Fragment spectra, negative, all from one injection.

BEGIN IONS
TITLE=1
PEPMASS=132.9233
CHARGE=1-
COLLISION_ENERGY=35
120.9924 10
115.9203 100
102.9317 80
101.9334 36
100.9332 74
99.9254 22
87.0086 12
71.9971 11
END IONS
Reads as inorganic or metal-containing ion. (p = 0.80). Retention 404 s.

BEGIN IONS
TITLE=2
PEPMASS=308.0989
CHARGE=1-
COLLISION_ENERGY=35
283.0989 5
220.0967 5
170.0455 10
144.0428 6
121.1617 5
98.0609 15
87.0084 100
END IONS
[M-H]- of C11H19NO9; best candidate, uncertain: N-acetylneuraminate, CC(=O)NC1C(O)CC(O)(C(=O)O)OC1C(O)C(O)CO. Class: Organooxygen compounds. (p = 0.52). Retention 404 s.
Peaks: 87.0084 C3H3O3-; 98.0609 C5H8NO-; 170.0455 C7H8NO4-
Possible structures for C11H19NO9 [M-H]- (probability): N-acetylneuraminate, CC(=O)NC1C(O)CC(O)(C(=O)O)OC1C(O)C(O)CO (0.52); Aceneuramic acid, CC(=O)NC(C(O)CC(=O)C(=O)O)C(O)C(O)C(O)CO (0.08); other (0.40)

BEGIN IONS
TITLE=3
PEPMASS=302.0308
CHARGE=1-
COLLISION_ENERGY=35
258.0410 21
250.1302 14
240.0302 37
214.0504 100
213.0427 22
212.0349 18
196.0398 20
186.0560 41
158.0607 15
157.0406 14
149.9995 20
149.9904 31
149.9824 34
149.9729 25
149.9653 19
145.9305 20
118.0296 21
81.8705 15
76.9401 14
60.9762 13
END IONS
Ion C14H8NO7-, likely [M-H]- of C14H9NO7; structure open. (p = 0.85). Retention 404 s.
Peaks: 118.0296 C7H4NO-; 186.0560 C11H8NO2-; 213.0427 C12H7NO3-•; 214.0504 C12H8NO3- (C2O4 lost); 258.0410 C13H8NO5- (CO2 lost)

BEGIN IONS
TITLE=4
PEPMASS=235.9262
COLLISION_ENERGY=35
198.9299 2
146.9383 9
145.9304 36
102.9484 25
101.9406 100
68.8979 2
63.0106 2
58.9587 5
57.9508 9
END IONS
Reads as inorganic or metal-containing ion. (p = 0.80). Retention 405 s.

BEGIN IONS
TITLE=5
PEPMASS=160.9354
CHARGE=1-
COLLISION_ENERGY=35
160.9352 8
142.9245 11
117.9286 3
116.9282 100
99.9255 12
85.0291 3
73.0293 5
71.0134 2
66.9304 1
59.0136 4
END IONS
Reads as inorganic or metal-containing ion. (p = 0.80). Retention 405 s.

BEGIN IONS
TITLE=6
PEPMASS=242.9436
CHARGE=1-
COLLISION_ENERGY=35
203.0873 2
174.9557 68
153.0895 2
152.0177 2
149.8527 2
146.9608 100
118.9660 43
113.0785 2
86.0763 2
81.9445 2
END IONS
Reads as inorganic or metal-containing ion. A better scan would help confirm this. (p = 0.78). Retention 405 s.

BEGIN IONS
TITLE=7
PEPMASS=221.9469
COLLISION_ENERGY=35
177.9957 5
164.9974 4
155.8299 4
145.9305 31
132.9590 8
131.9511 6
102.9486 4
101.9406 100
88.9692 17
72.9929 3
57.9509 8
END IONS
Reads as inorganic or metal-containing ion. (p = 0.80). Retention 405 s.

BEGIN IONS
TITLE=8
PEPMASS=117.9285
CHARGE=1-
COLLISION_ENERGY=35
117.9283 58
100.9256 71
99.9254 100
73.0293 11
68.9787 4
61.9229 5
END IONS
Reads as inorganic or metal-containing ion. (p = 0.80). Retention 405 s.

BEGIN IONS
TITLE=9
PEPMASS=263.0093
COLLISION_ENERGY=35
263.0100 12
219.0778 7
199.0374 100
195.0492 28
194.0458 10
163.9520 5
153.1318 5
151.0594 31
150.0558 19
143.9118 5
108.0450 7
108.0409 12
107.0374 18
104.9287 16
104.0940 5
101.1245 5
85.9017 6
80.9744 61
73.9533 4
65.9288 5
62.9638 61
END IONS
Reads as inorganic or metal-containing ion. A better scan would help confirm this. (p = 0.78). Retention 405 s.

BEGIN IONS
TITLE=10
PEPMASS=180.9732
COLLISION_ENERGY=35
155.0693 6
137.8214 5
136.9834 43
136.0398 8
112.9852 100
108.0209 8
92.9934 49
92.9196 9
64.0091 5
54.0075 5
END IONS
[M-H+HCOONa]- of C2HF3O2; best candidate, uncertain: Trifluoroacetic acid, O=C(O)C(F)(F)F. Another ion of the same compound would help confirm this. (p = 0.67) The spectrum may be mixed. Retention 406 s.
Peaks: 112.9852 C2F3O2- (CHNaO2 lost); 136.9834 C2HF3NaO2- (CO2 lost)

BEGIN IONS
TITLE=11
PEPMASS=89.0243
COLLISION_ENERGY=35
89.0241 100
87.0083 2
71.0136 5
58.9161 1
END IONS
Ion C3H5O3-, likely [M-H]- of C3H6O3; structure open. (p = 0.71). Retention 406 s.
Peaks: 71.0136 C3H3O2- (H2O lost); 89.0241 precursor
Possible structures for C3H6O3 [M-H]- (probability): Dihydroxyacetone, O=C(CO)CO (0.36); 1,1-dihydroxypropan-2-one, CC(=O)C(O)O (0.05); Lactic acid, CC(O)C(=O)O (0.04); other (0.55)

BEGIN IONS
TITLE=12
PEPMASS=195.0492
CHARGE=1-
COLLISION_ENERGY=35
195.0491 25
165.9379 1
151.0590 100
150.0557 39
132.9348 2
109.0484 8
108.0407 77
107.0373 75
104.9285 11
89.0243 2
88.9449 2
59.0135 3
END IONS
Composition C9H8NO4-; not identified further. What was isolated is the M+1 isotope of that ion. Retention 407 s.

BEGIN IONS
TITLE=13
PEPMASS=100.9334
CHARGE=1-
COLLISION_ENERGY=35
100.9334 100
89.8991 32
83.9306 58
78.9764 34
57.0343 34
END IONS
Reads as inorganic or metal-containing ion. (p = 0.65). Retention 407 s.

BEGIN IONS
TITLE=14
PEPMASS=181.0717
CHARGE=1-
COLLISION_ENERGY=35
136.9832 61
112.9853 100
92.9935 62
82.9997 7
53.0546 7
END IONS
Ion formula probably C6H13O6-. Some main peaks are unassigned, so the spectrum may be mixed. Retention 407 s.

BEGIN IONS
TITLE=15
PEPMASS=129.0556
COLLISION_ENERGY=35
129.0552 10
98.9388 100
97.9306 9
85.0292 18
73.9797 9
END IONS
Ion formula probably C6H9O3-. A better scan would help confirm this. Some main peaks are unassigned, so the spectrum may be mixed. Retention 407 s.

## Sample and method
Sample origin: Homo sapiens
MS platform: Thermo Fusion Tribrid Orbitrap
Preparation in this study: Biopsies (~5 mg) homogenised in 80% methanol, centrifuged, dried, reconstituted in 15% acetonitrile; reversed-phase UPLC CSH C18 on Orbitrap Fusion Tribrid, untargeted LC-MS.
Treatment: before FMT-AID
Material: colon biopsy
Clinical group: ulcerative colitis
Run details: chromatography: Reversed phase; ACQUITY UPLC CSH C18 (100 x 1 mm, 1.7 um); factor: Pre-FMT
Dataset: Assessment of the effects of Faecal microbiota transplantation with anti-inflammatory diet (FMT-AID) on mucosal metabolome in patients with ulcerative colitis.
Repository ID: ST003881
